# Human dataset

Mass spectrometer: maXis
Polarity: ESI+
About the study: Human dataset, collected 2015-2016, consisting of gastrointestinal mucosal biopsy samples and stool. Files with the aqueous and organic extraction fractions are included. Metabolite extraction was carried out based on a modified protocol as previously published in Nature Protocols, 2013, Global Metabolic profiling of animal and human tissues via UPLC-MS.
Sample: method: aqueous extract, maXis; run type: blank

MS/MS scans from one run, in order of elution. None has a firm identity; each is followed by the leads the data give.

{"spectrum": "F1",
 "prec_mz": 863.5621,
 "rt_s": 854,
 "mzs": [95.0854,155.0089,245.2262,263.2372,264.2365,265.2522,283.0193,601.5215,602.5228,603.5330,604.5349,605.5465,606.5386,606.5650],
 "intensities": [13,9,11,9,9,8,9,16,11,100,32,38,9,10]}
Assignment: C45H84O13P+; most likely C45H83O13P as [M+H]+. No structure assigned. Likely class: Glycerophospholipids. Estimated probability 0.74.
Annotated peaks: m/z 95.0854 C7H11+; m/z 155.0089 C3H8O5P+; m/z 245.2262 C18H29+; m/z 263.2372 C18H31O+; m/z 265.2522 C18H33O+; m/z 283.0193 C8H12O9P+; m/z 601.5215 C39H69O4+; m/z 603.5330 C39H71O4+; m/z 605.5465 C39H73O4+

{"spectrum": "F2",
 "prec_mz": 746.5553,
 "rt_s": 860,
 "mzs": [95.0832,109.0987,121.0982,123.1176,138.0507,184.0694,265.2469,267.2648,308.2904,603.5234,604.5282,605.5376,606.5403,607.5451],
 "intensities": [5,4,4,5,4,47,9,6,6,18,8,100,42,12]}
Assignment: Neutral losses: C2H8NO4P to 605.5376. By mass alone: 123.1176 C9H15+.

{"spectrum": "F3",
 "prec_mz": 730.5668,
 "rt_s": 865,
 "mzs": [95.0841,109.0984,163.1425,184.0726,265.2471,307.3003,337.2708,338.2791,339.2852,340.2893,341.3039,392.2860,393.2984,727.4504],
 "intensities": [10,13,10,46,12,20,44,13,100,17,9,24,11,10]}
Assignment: Best ion formula, uncertain: C41H81NO7P+.
